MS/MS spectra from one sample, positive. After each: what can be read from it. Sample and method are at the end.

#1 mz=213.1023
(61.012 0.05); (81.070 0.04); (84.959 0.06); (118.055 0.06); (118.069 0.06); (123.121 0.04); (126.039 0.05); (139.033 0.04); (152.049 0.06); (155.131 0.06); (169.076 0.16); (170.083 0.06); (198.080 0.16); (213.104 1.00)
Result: Ion C13H13N2O+, likely [M+H]+ of C13H12N2O; structure open. Eluted at 858 s.

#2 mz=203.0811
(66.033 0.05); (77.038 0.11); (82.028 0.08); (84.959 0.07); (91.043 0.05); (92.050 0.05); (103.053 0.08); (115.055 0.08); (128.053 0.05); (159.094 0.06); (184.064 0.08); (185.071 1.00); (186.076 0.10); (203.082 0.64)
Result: [M+H]+ of C11H10N2O2, probably Vasicinone, O=c1c2ccccc2nc2n1CCC2O. A better scan would help confirm this. Confidence 0.83. Eluted at 869 s.
Fragment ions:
  66.033 C4H4N+ (C7H7NO2 lost)
  77.038 C6H5+ phenyl
  92.050 C6H6N+ (C5H5NO2 lost)
  115.055 C9H7+ (C2H4N2O2 lost)
  185.071 C11H9N2O+ (H2O lost)
  203.082 C11H11N2O2+ precursor
Candidates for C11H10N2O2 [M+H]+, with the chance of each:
  Vasicinone, O=c1c2ccccc2nc2n1CCC2O: 83%
  none of these: 17%

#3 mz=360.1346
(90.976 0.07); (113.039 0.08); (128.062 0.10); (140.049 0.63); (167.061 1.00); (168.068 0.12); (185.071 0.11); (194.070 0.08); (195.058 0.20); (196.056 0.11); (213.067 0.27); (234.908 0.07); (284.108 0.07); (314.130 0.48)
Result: [M+H]+ of C21H17N3O3; best candidate, uncertain: O=C(NC(Cc1ccccc1)C(=O)O)c1nccc2c1[nH]c1ccccc12. Confidence 0.62. Eluted at 859 s.
Fragment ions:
  113.039 C9H5+
  128.062 C10H8+•
  140.049 C10H6N+
  167.061 C11H7N2+ (C10H11NO3 lost)
  168.068 C11H8N2+•
  185.071 C11H9N2O+ (C10H9NO2 lost)
  194.070 C12H8N3+ (C9H10O3 lost)
  213.067 C12H9N2O2+ (C9H9NO lost)
  284.108 C20H14NO+ (CH4N2O2 lost)
  314.130 C20H16N3O+ (CH2O2 lost)
Candidates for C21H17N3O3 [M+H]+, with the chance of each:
  O=C(NC(Cc1ccccc1)C(=O)O)c1nccc2c1[nH]c1ccccc12: 62%
  O=C(NC(Cc1ccccc1)C(=O)O)c1cc2c(cn1)[nH]c1ccccc12: 6%
  none of these: 32%

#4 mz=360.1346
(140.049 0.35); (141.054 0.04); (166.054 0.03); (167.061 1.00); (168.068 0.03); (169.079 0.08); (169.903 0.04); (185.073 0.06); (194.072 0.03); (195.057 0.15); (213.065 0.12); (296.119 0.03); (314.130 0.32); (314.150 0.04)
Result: [M+H]+ of C21H17N3O3; best candidate, uncertain: O=C(NC(Cc1ccccc1)C(=O)O)c1nccc2c1[nH]c1ccccc12. Confidence 0.63. Eluted at 860 s.
Fragment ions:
  140.049 C10H6N+
  167.061 C11H7N2+ (C10H11NO3 lost)
  314.130 C20H16N3O+ (CH2O2 lost)
Candidates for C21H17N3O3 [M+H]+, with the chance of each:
  O=C(NC(Cc1ccccc1)C(=O)O)c1nccc2c1[nH]c1ccccc12: 63%
  O=C(NC(Cc1ccccc1)C(=O)O)c1cc2c(cn1)[nH]c1ccccc12: 6%
  none of these: 31%

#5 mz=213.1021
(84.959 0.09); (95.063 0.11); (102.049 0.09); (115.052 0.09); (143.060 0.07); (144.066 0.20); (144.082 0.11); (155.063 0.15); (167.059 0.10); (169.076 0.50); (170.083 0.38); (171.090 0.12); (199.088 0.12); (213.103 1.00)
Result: Composition C13H13N2O+; not identified further. A better scan would help confirm this. Eluted at 858 s.

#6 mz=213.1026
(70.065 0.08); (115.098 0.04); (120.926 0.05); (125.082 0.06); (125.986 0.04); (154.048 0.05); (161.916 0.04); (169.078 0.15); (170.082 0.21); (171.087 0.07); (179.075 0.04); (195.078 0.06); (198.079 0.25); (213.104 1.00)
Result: [M+H]+ of C13H12N2O; a weak lead is Harmine, COc1ccc2c(c1)[nH]c1c(C)nccc12 or something close to it. Eluted at 870 s.

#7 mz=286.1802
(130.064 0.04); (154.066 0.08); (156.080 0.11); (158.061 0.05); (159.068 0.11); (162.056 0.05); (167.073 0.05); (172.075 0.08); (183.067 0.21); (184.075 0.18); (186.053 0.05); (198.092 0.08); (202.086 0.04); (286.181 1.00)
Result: Low-mass fragments fit 154.066 C11H8N+. Eluted at 867 s.

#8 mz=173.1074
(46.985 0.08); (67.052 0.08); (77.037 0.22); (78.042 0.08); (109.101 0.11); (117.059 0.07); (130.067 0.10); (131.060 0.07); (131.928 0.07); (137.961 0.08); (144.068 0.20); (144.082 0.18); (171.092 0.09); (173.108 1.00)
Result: Composition C11H13N2+; not identified further. Eluted at 868 s.

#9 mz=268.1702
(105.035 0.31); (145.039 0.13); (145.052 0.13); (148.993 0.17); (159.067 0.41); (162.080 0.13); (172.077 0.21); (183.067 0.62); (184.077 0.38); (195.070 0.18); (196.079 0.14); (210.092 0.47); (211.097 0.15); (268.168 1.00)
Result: Not annotated. Eluted at 869 s.

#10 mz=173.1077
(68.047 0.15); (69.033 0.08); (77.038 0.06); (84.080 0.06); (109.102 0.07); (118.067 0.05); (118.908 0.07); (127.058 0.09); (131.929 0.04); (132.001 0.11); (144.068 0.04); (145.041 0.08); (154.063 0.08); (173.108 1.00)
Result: Best ion formula, uncertain: C11H13N2+. A better scan would help confirm this. Eluted at 880 s.

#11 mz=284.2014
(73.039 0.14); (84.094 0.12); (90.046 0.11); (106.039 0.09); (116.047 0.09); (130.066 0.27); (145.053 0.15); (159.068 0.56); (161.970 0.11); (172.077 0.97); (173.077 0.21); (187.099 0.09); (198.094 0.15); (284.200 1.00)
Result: Ion C19H26NO+, likely [M+H]+ of C19H25NO; structure open. Confidence 0.83. Eluted at 886 s.
Fragment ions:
  90.046 C7H6+•
  130.066 C9H8N+ (C10H18O lost)
  159.068 C10H9NO+•
  172.077 C11H10NO+ (C8H16 lost)
  284.200 C19H26NO+ precursor

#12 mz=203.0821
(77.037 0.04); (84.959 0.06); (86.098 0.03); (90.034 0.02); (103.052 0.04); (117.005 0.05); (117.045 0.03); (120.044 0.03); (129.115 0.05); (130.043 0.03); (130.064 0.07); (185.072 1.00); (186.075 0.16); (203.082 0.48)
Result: [M+H]+ of C11H10N2O2, probably Vasicinone, O=c1c2ccccc2nc2n1CCC2O. Class: Diazanaphthalenes. A better scan would help confirm this. Confidence 0.83. Eluted at 883 s.
Fragment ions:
  130.064 C9H8N+ (C2H3NO2 lost)
  185.072 C11H9N2O+ (H2O lost)
  203.082 C11H11N2O2+ precursor
Candidates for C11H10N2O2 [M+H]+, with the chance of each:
  Vasicinone, O=c1c2ccccc2nc2n1CCC2O: 83%
  none of these: 17%

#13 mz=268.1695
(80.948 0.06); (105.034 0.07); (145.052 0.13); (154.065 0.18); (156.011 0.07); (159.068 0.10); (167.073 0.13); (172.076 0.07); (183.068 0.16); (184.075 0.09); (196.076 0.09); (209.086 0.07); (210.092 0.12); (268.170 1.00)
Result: Candidate ion formulas, none certain: C18H22NO+, score 0.86. Top candidate: [M+H]+ of C18H21NO. If C18H22NO+: peaks explained: 210.092 C14H12NO+, 196.076 C13H10NO+, 184.075 C12H10NO+, 172.076 C11H10NO+, 154.065 C11H8N+, 105.034 C7H5O+. Eluted at 868 s.

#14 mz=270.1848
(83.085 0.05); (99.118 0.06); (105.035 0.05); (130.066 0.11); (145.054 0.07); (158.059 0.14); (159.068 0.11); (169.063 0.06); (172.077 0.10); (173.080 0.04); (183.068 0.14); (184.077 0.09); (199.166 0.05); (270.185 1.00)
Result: Ion C18H24NO+, likely [M+H]+ of C18H23NO; structure open. Eluted at 858 s.

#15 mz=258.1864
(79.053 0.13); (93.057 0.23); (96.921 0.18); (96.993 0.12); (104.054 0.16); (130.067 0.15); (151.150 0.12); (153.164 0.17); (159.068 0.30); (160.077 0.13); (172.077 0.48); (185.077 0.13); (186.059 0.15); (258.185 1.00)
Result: Composition C17H24NO+; not identified further. A better scan would help confirm this. Eluted at 854 s.

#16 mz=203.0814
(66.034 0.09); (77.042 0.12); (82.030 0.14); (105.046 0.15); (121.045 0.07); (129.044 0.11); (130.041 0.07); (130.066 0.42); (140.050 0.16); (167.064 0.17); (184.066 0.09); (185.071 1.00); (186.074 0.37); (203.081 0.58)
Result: [M+H]+ of C11H10N2O2; best candidate, uncertain: Vasicinone, O=c1c2ccccc2nc2n1CCC2O. Confidence 0.63. Eluted at 855 s.
Fragment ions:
  66.034 C4H4N+ (C7H7NO2 lost)
  82.030 C4H4NO+ (C7H7NO lost)
  129.044 C8H5N2+ (C3H6O2 lost)
  130.066 C9H8N+ (C2H3NO2 lost)
  140.050 C10H6N+ (CH5NO2 lost)
  185.071 C11H9N2O+ (H2O lost)
  203.081 C11H11N2O2+ precursor
Candidates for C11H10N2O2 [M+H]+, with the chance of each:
  Vasicinone, O=c1c2ccccc2nc2n1CCC2O: 63%
  none of these: 37%

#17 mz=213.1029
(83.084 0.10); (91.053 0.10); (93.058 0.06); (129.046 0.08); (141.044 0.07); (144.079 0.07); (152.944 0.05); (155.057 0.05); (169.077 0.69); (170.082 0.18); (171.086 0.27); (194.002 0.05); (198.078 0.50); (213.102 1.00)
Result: Composition C13H13N2O+; not identified further. A better scan would help confirm this. Eluted at 873 s.

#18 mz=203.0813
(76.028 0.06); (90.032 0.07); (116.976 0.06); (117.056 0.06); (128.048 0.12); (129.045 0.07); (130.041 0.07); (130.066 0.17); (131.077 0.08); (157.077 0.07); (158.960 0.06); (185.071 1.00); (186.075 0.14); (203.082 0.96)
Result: [M+H]+ of C11H10N2O2; best candidate, uncertain: Vasicinone, O=c1c2ccccc2nc2n1CCC2O. A better scan would help confirm this. Confidence 0.57. Eluted at 882 s.
Fragment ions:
  129.045 C8H5N2+ (C3H6O2 lost)
  185.071 C11H9N2O+ (H2O lost)
  203.082 C11H11N2O2+ precursor
Candidates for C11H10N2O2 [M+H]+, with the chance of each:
  Vasicinone, O=c1c2ccccc2nc2n1CCC2O: 57%
  none of these: 43%

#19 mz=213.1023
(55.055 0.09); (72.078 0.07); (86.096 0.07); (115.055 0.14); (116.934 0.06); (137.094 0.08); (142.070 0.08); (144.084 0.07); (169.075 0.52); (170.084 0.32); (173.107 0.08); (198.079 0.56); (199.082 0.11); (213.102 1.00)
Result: [M+H]+ of C13H12N2O; best candidate, uncertain: Harmine, COc1ccc2c(c1)[nH]c1c(C)nccc12. A better scan would help confirm this. Confidence 0.53. Eluted at 872 s.
Fragment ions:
  55.055 C4H7+ (C9H6N2O lost)
  169.075 C11H9N2+ (C2H4O lost)
  170.084 C11H10N2+•
  198.079 C12H10N2O+•
  213.102 C13H13N2O+ precursor
Candidates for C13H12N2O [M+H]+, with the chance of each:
  Harmine, COc1ccc2c(c1)[nH]c1c(C)nccc12: 53%
  6-Methoxyharman, COc1ccc2[nH]c3c(C)nccc3c2c1: 7%
  none of these: 40%

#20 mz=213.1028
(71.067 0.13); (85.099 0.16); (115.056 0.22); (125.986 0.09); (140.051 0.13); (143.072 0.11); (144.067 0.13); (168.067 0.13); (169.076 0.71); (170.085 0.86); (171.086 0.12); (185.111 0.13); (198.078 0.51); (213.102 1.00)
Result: Ion C13H13N2O+, likely [M+H]+ of C13H12N2O; structure open. A better scan would help confirm this. Confidence 0.87. Eluted at 872 s.
Fragment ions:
  140.051 C10H6N+ (C3H7NO lost)
  169.076 C11H9N2+ (C2H4O lost)
  170.085 C11H10N2+•
  198.078 C12H10N2O+•
  213.102 C13H13N2O+ precursor
Candidates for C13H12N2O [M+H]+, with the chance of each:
  Harmine, COc1ccc2c(c1)[nH]c1c(C)nccc12: 23%
  6-Methoxyharman, COc1ccc2[nH]c3c(C)nccc3c2c1: 17%
  6-methoxy-4-methyl-9H-pyrido[3,4-b]indole, COc1ccc2[nH]c3cncc(C)c3c2c1: 8%
  none of these: 52%

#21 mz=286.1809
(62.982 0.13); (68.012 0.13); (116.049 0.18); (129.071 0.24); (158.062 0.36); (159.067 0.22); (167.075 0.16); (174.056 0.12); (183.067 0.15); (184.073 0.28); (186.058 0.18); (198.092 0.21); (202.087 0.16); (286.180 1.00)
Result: Low-mass fragments fit 116.049 C8H6N+, 68.012 C3H2NO+. Eluted at 855 s.

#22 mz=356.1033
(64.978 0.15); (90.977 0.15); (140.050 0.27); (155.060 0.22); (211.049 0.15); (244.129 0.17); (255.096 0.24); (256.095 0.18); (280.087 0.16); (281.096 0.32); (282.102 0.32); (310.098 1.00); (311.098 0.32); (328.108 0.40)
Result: Ion C21H14N3O3+, likely [M+H]+ of C21H13N3O3; structure open. Confidence 0.79. Eluted at 855 s.
Fragment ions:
  140.050 C10H6N+
  155.060 C10H7N2+
  280.087 C19H10N3+ (C2H4O3 lost)
  282.102 C19H12N3+ (C2H2O3 lost)
  310.098 C20H12N3O+ (CH2O2 lost)
  328.108 C20H14N3O2+ (CO lost)

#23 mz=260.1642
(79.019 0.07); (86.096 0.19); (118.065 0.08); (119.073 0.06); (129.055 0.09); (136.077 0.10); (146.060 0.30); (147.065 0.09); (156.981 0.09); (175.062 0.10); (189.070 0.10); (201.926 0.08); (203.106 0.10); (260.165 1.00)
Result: Ion C16H22NO2+, likely [M+H]+ of C16H21NO2; structure open. Eluted at 885 s.

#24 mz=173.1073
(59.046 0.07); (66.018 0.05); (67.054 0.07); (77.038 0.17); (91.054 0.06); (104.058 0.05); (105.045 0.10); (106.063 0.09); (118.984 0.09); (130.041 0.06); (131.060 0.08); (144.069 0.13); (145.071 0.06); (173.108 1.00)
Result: Composition C11H13N2+; not identified further. Eluted at 879 s.

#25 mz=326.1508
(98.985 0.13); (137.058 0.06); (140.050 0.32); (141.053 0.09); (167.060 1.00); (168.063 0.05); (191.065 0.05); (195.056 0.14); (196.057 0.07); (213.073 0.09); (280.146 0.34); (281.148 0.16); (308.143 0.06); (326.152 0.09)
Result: Best ion formula, uncertain: C18H20N3O3+. A better scan would help confirm this. Confidence 0.55. Eluted at 865 s.
Fragment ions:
  140.050 C10H6N+ (C8H14N2O3 lost)
  167.060 C11H7N2+ (C7H13NO3 lost)
  195.056 C12H7N2O+ (C6H13NO2 lost)
  280.146 C17H18N3O+ (CH2O2 lost)
  326.152 C18H20N3O3+ precursor

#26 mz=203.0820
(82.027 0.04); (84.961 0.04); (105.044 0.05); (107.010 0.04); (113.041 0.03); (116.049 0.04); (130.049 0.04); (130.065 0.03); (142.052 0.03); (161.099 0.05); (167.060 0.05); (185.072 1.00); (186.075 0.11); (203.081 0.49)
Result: [M+H]+ of C11H10N2O2, probably Vasicinone, O=c1c2ccccc2nc2n1CCC2O. A better scan would help confirm this. Confidence 0.79. Eluted at 856 s.
Fragment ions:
  167.060 C11H7N2+ (2 H2O lost)
  185.072 C11H9N2O+ (H2O lost)
  203.081 C11H11N2O2+ precursor
Candidates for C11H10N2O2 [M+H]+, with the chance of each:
  Vasicinone, O=c1c2ccccc2nc2n1CCC2O: 79%
  none of these: 21%

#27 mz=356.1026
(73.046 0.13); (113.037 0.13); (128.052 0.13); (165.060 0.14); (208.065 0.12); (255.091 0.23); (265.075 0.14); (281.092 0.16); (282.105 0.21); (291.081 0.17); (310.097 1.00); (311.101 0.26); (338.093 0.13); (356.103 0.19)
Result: Ion C21H14N3O3+, likely [M+H]+ of C21H13N3O3; structure open. Eluted at 856 s.

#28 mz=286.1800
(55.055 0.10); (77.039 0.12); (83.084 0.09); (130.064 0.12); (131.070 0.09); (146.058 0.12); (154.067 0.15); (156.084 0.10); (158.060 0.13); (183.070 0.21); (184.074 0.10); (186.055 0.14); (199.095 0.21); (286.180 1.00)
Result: Low-mass fragments fit 77.039 C6H5+. Eluted at 876 s.

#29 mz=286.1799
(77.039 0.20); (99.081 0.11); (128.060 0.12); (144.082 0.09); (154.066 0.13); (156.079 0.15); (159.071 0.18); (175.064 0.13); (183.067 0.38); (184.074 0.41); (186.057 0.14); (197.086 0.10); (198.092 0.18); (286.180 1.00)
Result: Low-mass fragments fit 144.082 C10H10N+, 99.081 C6H11O+, 77.039 C6H5+. Eluted at 855 s.

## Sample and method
Organism: Pseudomonas aeruginosa
Acquired on: timsTOF Pro
Study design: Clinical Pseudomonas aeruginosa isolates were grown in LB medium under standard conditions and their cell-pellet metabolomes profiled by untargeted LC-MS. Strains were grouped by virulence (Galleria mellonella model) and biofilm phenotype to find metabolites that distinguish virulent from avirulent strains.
This injection: extract: methanol; strain: isolate Psae1439; material: bacterial cell pellet; medium: LB medium; time: grown to OD600 about 2; method: reversed-phase C18 LC-MS, ESI positive, timsTOF Pro
Study: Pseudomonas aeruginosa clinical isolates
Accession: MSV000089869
